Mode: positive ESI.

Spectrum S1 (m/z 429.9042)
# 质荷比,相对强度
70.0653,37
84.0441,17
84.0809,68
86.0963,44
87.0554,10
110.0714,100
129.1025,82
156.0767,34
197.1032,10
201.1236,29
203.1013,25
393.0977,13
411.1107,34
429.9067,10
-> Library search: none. Formula: undetermined. Small ions: 156.0767 C6H10N3O2+, 129.1025 C6H13N2O+, 110.0714 C5H8N3+, 87.0554 C3H7N2O+, 86.0963 C5H12N+, 84.0809 C5H10N+, 84.0441 C4H6NO+, 70.0653 C4H8N+. Commonly read as 110.0714 (histidine immonium), 86.0963 (leucine or isoleucine immonium), 84.0809 (lysine or pipecolate immonium), though other structures fit. The spectrum may be mixed. tR 4.1 min. CE 32.

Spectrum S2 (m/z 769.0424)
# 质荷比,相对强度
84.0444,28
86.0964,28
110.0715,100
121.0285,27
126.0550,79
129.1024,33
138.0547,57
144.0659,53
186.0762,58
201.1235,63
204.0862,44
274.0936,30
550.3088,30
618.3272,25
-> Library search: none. Formula: undetermined. Small ions: 144.0659 C6H10NO3+, 138.0547 C7H8NO2+, 129.1024 C6H13N2O+, 126.0550 C6H8NO2+, 110.0715 C5H8N3+, 86.0964 C5H12N+, 84.0444 C4H6NO+. Commonly read as 110.0715 (histidine immonium), 86.0964 (leucine or isoleucine immonium), 84.0444 (glutamate or glutamine fragment), though other structures fit. The spectrum may be mixed. tR 4.1 min. CE 32.

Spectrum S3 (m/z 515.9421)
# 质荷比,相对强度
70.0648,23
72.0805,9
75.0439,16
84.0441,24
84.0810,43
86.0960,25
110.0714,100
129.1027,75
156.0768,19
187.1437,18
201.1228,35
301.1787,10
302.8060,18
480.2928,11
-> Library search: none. Formula: undetermined. Small ions: 156.0768 C6H10N3O2+, 129.1027 C6H13N2O+, 110.0714 C5H8N3+, 86.0960 C5H12N+, 84.0810 C5H10N+, 84.0441 C4H6NO+, 75.0439 C3H7O2+, 72.0805 C4H10N+, 70.0648 C4H8N+. Commonly read as 110.0714 (histidine immonium), 86.0960 (leucine or isoleucine immonium), 84.0810 (lysine or pipecolate immonium), though other structures fit. The spectrum may be mixed. tR 4.1 min. CE 32.

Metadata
Acquired on: Thermo Q Exactive HF-X Orbitrap
Study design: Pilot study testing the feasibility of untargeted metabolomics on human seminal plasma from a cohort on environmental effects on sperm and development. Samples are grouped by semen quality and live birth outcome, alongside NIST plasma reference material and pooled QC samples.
Sample: run type: pooled QC; chromatography: Reversed phase; Acquity UPLC HSS T3 C18 (100 x 2.1mm, 1.8um); material: Seminal plasma
Study: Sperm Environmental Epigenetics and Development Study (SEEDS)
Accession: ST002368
